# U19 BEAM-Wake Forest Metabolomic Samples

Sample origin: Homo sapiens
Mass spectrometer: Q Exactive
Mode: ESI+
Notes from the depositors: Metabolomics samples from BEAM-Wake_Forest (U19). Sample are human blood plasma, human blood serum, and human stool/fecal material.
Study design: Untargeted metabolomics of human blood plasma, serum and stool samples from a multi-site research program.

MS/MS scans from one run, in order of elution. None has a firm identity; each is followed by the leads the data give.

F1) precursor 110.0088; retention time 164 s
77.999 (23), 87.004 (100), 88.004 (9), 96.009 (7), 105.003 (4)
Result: Likely magnesium adduct ion: MgC3H4NO2+.

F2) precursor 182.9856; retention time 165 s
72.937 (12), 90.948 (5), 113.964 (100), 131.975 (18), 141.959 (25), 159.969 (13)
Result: Reads as inorganic or metal-containing ion.

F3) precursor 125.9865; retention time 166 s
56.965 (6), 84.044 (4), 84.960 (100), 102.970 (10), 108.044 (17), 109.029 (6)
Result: Likely calcium adduct ion: CaC3H4NO2+.

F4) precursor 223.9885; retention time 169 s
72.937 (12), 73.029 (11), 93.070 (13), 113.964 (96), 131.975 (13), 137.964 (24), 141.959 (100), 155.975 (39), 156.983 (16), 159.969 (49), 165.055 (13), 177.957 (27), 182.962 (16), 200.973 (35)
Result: Reads as inorganic or metal-containing ion.

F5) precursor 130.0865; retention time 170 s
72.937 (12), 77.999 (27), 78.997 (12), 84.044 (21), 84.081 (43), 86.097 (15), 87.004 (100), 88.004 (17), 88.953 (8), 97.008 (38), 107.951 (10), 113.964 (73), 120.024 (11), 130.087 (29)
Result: Likely formula C6H11NO2 ([M+H]+, ion C6H12NO2+). Much of the strong signal is not assigned to this ion.

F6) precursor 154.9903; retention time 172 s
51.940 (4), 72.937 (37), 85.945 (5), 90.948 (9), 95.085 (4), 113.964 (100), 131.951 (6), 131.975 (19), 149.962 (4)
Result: Reads as inorganic or metal-containing ion.

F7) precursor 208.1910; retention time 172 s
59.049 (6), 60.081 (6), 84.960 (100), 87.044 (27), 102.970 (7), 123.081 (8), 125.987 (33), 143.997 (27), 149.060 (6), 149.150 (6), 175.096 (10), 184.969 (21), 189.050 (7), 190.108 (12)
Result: Reads as inorganic or metal-containing ion. This scan alone may not settle the call.

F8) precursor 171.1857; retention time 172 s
72.045 (9), 72.081 (7, C4H10N+ loss of C6H13N), 83.086 (7, C6H11+ loss of C4H12N2), 88.952 (7), 89.071 (14), 100.112 (100, C6H14N+ loss of C4H9N), 111.080 (8), 125.097 (7), 130.967 (26), 142.147 (30), 148.977 (20), 149.940 (8), 150.014 (9), 171.186 (12, C10H23N2+ (precursor))
Result: Likely formula C10H22N2 ([M+H]+, ion C10H23N2+).
Structure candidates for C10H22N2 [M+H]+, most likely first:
- N,N,N',N'-tetraethylethene-1,2-diamine, CCN(C=CN(CC)CC)CC, p=0.17
- something else, p=0.83

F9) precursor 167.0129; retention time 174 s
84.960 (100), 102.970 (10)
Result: Reads as inorganic or metal-containing ion.

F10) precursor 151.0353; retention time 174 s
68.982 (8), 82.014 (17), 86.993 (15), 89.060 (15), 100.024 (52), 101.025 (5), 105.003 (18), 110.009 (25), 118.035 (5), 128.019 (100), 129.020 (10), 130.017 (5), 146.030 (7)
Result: Likely magnesium adduct ion: MgC5H7N2O2+.

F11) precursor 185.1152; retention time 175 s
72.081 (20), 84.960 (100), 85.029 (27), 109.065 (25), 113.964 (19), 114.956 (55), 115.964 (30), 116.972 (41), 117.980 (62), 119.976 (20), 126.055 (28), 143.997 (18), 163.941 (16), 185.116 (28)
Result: Reads as inorganic or metal-containing ion. This scan alone may not settle the call.

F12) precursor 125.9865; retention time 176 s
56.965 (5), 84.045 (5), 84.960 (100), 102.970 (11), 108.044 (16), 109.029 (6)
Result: Likely calcium adduct ion: CaC3H4NO2+.

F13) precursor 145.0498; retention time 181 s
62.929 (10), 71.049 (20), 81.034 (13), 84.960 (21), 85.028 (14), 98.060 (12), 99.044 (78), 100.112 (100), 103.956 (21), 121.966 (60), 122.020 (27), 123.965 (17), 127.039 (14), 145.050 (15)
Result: Ion formula C6H9O4+; adduct and structure open. Much of the strong signal is not assigned to this ion.

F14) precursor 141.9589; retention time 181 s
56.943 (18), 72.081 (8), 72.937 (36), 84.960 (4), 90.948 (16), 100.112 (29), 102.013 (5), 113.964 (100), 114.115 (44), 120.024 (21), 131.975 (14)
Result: Reads as inorganic or metal-containing ion.

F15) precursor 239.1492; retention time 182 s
59.050 (6, C3H7O+), 73.029 (23, C3H5O2+), 81.070 (6, C6H9+), 89.060 (100, C4H9O2+), 90.063 (7), 90.977 (12), 95.049 (7, C6H7O+), 100.112 (6), 105.034 (22, C7H5O+), 131.085 (6, C10H11+), 133.086 (59, C6H13O3+), 151.097 (6, C6H15O4+ loss of C4H8O2), 163.075 (22), 195.123 (13, C8H19O5+ loss of C2H4O)
Result: Tentatively pentaethylene glycol, OCCOCCOCCOCCOCCO (C10H22O6, [M+H]+).
Structure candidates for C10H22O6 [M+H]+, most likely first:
- pentaethylene glycol, OCCOCCOCCOCCOCCO, p=0.54
- something else, p=0.46
